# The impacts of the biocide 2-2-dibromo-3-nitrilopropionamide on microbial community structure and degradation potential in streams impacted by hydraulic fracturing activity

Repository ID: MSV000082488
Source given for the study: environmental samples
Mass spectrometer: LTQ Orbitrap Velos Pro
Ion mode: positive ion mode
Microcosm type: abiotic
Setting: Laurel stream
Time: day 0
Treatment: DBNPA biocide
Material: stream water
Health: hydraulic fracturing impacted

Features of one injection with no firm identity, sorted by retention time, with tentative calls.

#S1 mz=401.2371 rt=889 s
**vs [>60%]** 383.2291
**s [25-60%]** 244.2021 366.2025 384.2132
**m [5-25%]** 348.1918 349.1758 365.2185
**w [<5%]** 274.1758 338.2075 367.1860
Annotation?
Tentative formulas, best first: C18H33N4O6+, score 0.65. Top candidate: [M+H]+ of C18H32N4O6. Under C18H33N4O6+: main product ions: 384.2132 C18H30N3O6+, 383.2291 C18H31N4O5+, 366.2025 C18H28N3O5+, 365.2185 C18H29N4O4+, 348.1918 C18H26N3O4+, 338.2075 C17H28N3O4+, 244.2021 C12H26N3O2+.

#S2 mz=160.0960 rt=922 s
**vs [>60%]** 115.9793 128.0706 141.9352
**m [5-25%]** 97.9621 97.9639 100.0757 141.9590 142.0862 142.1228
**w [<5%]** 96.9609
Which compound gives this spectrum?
Ion formula probably C7H14NO3+. Much of the strong signal is not assigned to this ion.

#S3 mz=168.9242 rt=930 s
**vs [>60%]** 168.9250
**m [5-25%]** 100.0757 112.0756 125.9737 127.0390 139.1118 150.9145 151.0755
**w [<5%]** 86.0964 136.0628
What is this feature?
Mass differences fit H2O to 150.9145.

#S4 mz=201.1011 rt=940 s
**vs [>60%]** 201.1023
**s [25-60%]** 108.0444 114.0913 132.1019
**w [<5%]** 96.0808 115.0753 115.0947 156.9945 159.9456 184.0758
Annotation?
The ion is C12H13N2O+.

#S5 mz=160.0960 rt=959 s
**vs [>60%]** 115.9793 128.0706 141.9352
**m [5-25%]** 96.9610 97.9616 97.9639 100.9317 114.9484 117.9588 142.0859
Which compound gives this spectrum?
Ion formula probably C7H14NO3+. Much of the strong signal is not assigned to this ion.

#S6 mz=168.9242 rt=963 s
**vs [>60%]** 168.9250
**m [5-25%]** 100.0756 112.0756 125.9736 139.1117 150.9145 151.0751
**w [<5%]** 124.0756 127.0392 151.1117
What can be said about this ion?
Mass differences fit H2O to 150.9145.

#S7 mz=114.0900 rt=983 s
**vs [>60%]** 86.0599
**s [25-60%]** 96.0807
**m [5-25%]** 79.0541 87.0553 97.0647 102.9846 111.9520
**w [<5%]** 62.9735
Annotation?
Mass differences fit NH3 to 97.0647, H2O to 96.0807, C2H4 to 86.0599, H2O + NH3 to 79.0541. Small ions: 96.0807 C6H10N+, 86.0599 C4H8NO+.

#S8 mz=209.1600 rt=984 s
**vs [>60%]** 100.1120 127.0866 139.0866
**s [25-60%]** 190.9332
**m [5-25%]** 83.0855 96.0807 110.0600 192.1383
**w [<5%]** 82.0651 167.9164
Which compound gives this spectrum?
Unknown.

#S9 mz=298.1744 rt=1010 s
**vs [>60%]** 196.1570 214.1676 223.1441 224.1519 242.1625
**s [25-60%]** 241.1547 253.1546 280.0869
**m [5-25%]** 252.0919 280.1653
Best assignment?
Mass differences fit H2O to 280.1653, CH3NO to 253.1546, C2H5NO2 to 223.1441. Tentative formulas, best first: C14H24N3O4+, score 0.79. Top candidate: [M+H]+ of C14H23N3O4. Under C14H24N3O4+: fragments: 280.1653 C14H22N3O3+, 253.1546 C13H21N2O3+, 241.1547 C12H21N2O3+, 223.1441 C12H19N2O2+.

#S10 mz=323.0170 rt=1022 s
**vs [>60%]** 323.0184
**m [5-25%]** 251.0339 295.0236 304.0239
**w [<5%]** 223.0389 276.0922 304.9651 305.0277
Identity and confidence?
Mass differences fit CO to 295.0236. Tentative formulas, best first: C9H11N2O9S+, score 0.11.

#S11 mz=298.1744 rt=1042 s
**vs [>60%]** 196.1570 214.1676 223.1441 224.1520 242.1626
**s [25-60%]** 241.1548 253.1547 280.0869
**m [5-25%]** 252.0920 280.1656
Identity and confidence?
Mass differences fit H2O to 280.1656, CH3NO to 253.1547, C2H5NO2 to 223.1441. Tentative formulas, best first: C14H24N3O4+, score 0.77. Top candidate: [M+H]+ of C14H23N3O4. Under C14H24N3O4+: main product ions: 280.1656 C14H22N3O3+, 253.1547 C13H21N2O3+, 241.1548 C12H21N2O3+, 223.1441 C12H19N2O2+.

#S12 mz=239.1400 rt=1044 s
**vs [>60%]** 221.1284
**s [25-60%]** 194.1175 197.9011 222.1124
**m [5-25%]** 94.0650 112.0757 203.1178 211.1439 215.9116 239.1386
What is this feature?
C12H19N2O3+; most likely C12H18N2O3 as [M+H]+. No structure assigned. Estimated probability 0.74.
Assigned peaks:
94.0650 = C6H8N+ loss of C6H11NO3
112.0757 = C6H10NO+ loss of C6H9NO2
194.1175 = C11H16NO2+ loss of CH3NO
203.1178 = C12H15N2O+ loss of 2 H2O
211.1439 = C11H19N2O2+ loss of CO
221.1284 = C12H17N2O2+ loss of H2O
222.1124 = C12H16NO3+ loss of NH3
239.1386 = precursor

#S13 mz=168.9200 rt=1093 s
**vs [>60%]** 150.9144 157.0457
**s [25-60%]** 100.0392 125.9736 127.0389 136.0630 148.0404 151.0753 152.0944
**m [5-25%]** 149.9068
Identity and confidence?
Not annotated.

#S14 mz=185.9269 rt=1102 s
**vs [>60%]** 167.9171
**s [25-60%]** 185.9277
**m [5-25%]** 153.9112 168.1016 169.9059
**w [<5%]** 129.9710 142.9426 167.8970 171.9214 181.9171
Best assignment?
Reads as inorganic or metal-containing ion. Estimated probability 0.80.

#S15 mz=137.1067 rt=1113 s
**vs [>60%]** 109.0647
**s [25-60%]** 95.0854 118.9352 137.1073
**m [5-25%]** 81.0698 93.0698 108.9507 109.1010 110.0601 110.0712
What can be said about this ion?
Ion formula probably C8H13N2+. Much of the strong signal is not assigned to this ion.

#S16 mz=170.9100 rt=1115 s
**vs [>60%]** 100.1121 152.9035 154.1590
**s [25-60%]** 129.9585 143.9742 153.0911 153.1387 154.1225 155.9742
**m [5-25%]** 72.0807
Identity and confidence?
No confident match or formula.

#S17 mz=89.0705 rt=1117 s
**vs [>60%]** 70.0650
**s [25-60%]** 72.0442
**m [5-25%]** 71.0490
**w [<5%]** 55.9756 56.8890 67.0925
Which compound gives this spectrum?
Mass differences fit NH3 to 72.0442. Small ions: 72.0442 C3H6NO+.

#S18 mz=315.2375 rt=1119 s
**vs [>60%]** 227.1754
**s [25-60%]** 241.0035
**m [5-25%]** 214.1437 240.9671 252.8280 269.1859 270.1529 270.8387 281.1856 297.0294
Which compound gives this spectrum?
Tentative formulas, best first: C15H31N4O3+, score 0.09.

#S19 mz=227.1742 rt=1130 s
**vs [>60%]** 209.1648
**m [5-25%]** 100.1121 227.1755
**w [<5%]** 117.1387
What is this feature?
C12H23N2O2+; most likely C12H22N2O2 as [M+H]+. No structure assigned. Estimated probability 0.80.
Possible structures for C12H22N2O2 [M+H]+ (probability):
1,8-diazacyclotetradecane-2,7-dione, O=C1CCCCC(=O)NCCCCCCN1, p=0.23
other, p=0.77
Assigned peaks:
100.1121 = C6H14N+ loss of C6H9NO2
209.1648 = C12H21N2O+ loss of H2O
227.1755 = precursor

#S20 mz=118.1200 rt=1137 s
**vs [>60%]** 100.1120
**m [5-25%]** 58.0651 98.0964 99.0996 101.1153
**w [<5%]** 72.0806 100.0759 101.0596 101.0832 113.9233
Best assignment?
Small ions: 58.0651 C3H8N+.

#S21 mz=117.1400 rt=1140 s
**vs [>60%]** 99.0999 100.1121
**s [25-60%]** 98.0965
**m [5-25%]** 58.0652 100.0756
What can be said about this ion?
C6H17N2+; most likely C6H16N2 as [M+H]+. No structure assigned. Much of the strong signal is not assigned to this ion.

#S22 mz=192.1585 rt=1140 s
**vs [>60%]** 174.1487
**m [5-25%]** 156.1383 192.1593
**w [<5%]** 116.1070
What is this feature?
Tentatively Triisopropanolamine, CC(O)CN(CC(C)O)CC(C)O or a related isomer (C9H21NO3, [M+H]+). Class: Organonitrogen compounds. Estimated probability 0.61.
Possible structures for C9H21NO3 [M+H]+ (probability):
Triisopropanolamine, CC(O)CN(CC(C)O)CC(C)O, p=0.26
other, p=0.74
Assigned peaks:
156.1383 = C9H18NO+ loss of 2 H2O
174.1487 = C9H20NO2+ loss of H2O
192.1593 = precursor

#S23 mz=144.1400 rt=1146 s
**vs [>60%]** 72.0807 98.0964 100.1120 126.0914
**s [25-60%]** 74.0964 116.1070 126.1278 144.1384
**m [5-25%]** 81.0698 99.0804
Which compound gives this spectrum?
C8H18NO+; most likely C8H17NO as [M+H]+. No structure assigned. Estimated probability 0.88.
Assigned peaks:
72.0807 = C4H10N+ loss of C4H8O
74.0964 = C4H12N+ loss of C4H6O
81.0698 = C6H9+ loss of C2H9NO
98.0964 = C6H12N+ loss of C2H6O
99.0804 = C6H11O+ loss of C2H7N
100.1120 = C6H14N+ loss of C2H4O
116.1070 = C6H14NO+ loss of C2H4
126.1278 = C8H16N+ loss of H2O
144.1384 = precursor

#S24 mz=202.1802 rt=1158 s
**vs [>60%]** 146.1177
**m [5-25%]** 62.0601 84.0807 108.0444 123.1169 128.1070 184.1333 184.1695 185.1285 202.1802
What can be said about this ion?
Tentatively 4-Hydroxy-1-(2-hydroxyethyl)-2,2,6,6-tetramethylpiperidine, CC1(C)CC(O)CC(C)(C)N1CCO or a related isomer (C11H23NO2, [M+H]+). Estimated probability 0.57.
Possible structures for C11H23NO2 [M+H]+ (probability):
4-Hydroxy-1-(2-hydroxyethyl)-2,2,6,6-tetramethylpiperidine, CC1(C)CC(O)CC(C)(C)N1CCO, p=0.35
1-(1-hydroxyethyl)-2,2,6,6-tetramethylpiperidin-4-ol, CC(O)N1C(C)(C)CC(O)CC1(C)C, p=0.06
1-(2-hydroxyethyl)-2,2,5,5-tetramethylpiperidin-4-ol, CC1(C)CN(CCO)C(C)(C)CC1O, p=0.05
other, p=0.54
Assigned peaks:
62.0601 = C2H8NO+ loss of C9H16O
84.0807 = C5H10N+ loss of C6H14O2
123.1169 = C9H15+ loss of C2H9NO2
128.1070 = C7H14NO+ loss of C4H10O
146.1177 = C7H16NO2+ loss of C4H8
184.1695 = C11H22NO+ loss of H2O
202.1802 = precursor

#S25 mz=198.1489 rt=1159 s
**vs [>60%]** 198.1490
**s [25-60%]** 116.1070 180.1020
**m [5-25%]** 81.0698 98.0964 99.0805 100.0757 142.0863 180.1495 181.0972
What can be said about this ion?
C11H20NO2+; most likely C11H19NO2 as [M+H]+. No structure assigned. Estimated probability 0.90.
Possible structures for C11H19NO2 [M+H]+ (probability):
C=CCCC(=O)NCCCCCC=O (in silico), p=0.13
N-(3-hydroxy-2,2-dimethylcyclobutyl)-3-methylbut-2-enamide, CC(C)=CC(=O)NC1CC(O)C1(C)C, p=0.09
N-(4-hydroxycyclohexyl)-3-methylbut-2-enamide, CC(C)=CC(=O)NC1CCC(O)CC1, p=0.03
other, p=0.75
Assigned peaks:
81.0698 = C6H9+ loss of C5H11NO2
98.0964 = C6H12N+ loss of C5H8O2
99.0805 = C6H11O+ loss of C5H9NO
100.0757 = C5H10NO+ loss of C6H10O
116.1070 = C6H14NO+ loss of C5H6O
142.0863 = C7H12NO2+ loss of C4H8
198.1490 = precursor

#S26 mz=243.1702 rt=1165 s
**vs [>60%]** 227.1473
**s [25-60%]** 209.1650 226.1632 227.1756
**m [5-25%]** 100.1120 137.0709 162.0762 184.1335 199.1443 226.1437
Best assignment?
The ion is C12H23N2O3+. A better scan would help confirm this. Much of the strong signal is not assigned to this ion.

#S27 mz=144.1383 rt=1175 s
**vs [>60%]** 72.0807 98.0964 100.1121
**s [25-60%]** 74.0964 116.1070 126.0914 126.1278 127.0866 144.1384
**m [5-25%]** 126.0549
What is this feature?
C8H18NO+; most likely C8H17NO as [M+H]+. No structure assigned. Estimated probability 0.88.
Possible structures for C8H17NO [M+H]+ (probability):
3-(diethylamino)butan-2-one, CCN(CC)C(C)C(C)=O, p=0.13
other, p=0.87
Assigned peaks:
72.0807 = C4H10N+ loss of C4H8O
74.0964 = C4H12N+ loss of C4H6O
98.0964 = C6H12N+ loss of C2H6O
100.1121 = C6H14N+ loss of C2H4O
116.1070 = C6H14NO+ loss of C2H4
126.1278 = C8H16N+ loss of H2O
144.1384 = precursor

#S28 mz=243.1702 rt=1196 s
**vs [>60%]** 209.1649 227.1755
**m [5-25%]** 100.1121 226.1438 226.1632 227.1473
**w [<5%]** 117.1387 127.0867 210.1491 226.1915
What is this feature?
Ion formula probably C12H23N2O3+.

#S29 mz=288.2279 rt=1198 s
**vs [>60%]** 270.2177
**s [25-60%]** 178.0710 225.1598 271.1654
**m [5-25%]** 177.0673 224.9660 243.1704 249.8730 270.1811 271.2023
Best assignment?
Ion formula probably C14H30N3O3+. Estimated probability 0.52.
Assigned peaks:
225.1598 = C12H21N2O2+ loss of C2H9NO
243.1704 = C12H23N2O3+ loss of C2H7N
270.2177 = C14H28N3O2+ loss of H2O
271.2023 = C14H27N2O3+ loss of NH3

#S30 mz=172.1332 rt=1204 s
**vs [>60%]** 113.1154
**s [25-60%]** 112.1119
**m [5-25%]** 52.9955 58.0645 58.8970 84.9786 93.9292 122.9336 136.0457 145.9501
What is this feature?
Ion formula probably C9H18NO2+. Much of the strong signal is not assigned to this ion.

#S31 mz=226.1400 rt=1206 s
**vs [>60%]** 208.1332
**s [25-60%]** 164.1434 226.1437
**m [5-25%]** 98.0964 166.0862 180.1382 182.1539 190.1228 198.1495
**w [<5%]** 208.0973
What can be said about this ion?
Small ions: 98.0964 C6H12N+.

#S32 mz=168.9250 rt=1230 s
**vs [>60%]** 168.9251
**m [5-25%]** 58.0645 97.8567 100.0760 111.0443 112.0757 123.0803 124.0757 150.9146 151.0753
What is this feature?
Mass differences fit H2O to 150.9146.

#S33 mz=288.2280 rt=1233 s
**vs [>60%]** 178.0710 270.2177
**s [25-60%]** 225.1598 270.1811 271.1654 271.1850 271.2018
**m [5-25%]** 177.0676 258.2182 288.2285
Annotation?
Ion formula probably C14H30N3O3+. Much of the strong signal is not assigned to this ion.

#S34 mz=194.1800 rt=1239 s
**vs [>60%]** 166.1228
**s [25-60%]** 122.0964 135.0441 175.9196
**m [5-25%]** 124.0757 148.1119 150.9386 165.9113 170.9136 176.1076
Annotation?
Not annotated.
